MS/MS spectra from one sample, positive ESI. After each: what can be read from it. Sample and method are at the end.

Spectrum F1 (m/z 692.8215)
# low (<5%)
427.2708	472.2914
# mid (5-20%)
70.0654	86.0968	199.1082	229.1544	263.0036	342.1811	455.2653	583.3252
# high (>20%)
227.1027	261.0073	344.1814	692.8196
Low-mass fragments fit 86.0968 C5H12N+, 70.0654 C4H8N+. No confident formula. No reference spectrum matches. tR 8.6 min.

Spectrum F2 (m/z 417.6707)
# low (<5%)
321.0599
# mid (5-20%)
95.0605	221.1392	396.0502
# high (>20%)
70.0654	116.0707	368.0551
Low-mass fragments fit 116.0707 C5H10NO2+, 95.0605 C5H7N2+, 70.0654 C4H8N+. Often a marker: 70.0654 (proline immonium); isomers are possible. No confident formula. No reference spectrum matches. tR 8.8 min.

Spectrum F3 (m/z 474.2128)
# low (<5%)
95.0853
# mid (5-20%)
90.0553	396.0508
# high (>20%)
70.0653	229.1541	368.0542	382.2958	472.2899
Low-mass fragments fit 90.0553 C3H8NO2+, 70.0653 C4H8N+. Often a marker: 70.0653 (proline immonium); isomers are possible. No confident formula. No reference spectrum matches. tR 9.5 min.

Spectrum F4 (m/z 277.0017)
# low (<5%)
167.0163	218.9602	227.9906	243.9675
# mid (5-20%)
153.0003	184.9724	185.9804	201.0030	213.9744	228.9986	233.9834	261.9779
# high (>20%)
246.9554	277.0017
Likely iron adduct ion: FeC11H11NO4+. (p = 0.85). tR 9.8 min.

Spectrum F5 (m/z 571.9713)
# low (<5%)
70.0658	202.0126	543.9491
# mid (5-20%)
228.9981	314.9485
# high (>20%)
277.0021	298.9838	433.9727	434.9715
Likely inorganic or metal-containing ion. (p = 0.80). tR 9.9 min.

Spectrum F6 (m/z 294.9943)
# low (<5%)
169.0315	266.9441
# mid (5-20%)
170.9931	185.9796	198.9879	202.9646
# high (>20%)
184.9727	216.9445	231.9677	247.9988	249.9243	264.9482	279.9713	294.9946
Likely inorganic or metal-containing ion. (p = 0.80). tR 10.0 min.

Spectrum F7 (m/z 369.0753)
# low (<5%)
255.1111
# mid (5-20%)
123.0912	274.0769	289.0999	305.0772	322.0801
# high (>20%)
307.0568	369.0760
Candidate ion formulas, none certain: C15H17N2O7S+ (100% of fragment height). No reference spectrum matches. tR 10.1 min.

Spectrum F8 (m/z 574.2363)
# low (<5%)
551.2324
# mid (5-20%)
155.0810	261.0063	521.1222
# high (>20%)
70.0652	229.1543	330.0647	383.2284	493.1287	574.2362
Ion formula probably C24H40N5O7S2+. (p = 0.56). tR 10.7 min.
Fragment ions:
574.2362: C24H40N5O7S2+ (precursor)
229.1543: C11H21N2O3+
155.0810: C7H11N2O2+
70.0652: C4H8N+

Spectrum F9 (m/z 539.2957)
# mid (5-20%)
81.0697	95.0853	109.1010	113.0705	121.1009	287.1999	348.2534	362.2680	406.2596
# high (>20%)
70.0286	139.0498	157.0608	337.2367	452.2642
Ion formula probably C27H43N2O9+. (p = 0.59). tR 11.4 min.
Fragment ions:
452.2642: C24H38NO7+ loss of C3H5NO2
406.2596: C23H36NO5+
362.2680: C22H36NO3+
348.2534: C21H34NO3+
337.2367: C20H33O4+
287.1999: C19H27O2+
157.0608: C6H9N2O3+
139.0498: C6H7N2O2+
121.1009: C9H13+
113.0705: C5H9N2O+
109.1010: C8H13+
95.0853: C7H11+
81.0697: C6H9+
70.0286: C3H4NO+

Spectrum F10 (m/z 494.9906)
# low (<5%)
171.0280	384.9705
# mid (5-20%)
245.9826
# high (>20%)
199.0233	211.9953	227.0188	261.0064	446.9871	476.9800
Likely iron adduct ion: FeC18H17NO10S+. (p = 0.52). tR 12.1 min.

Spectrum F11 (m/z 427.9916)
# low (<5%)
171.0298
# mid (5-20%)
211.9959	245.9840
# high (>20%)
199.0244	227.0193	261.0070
Candidate ion formulas, none certain: C15H10NO12S+ (100% of fragment height). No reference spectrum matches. tR 13.8 min.

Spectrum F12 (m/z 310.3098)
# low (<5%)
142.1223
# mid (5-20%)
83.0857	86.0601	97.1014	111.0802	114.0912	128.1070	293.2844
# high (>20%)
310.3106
Tentatively the lipid FA 20:1 amide (C20H39NO, [M+H]+). (p = 0.54). tR 16.5 min.
Fragment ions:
310.3106: C20H40NO+ (precursor)
293.2844: C20H37O+ loss of NH3
142.1223: C8H16NO+
128.1070: C7H14NO+
114.0912: C6H12NO+
111.0802: C7H11O+
97.1014: C7H13+
86.0601: C4H8NO+
83.0857: C6H11+

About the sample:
Source: Burkholderia cenocepacia
MS platform: impact II
Run details: strain: J21315; extract: solid-phase extraction; medium: LB; time: 24 h
Title: Molecular Networking Example Dataset - Burkholderia LB
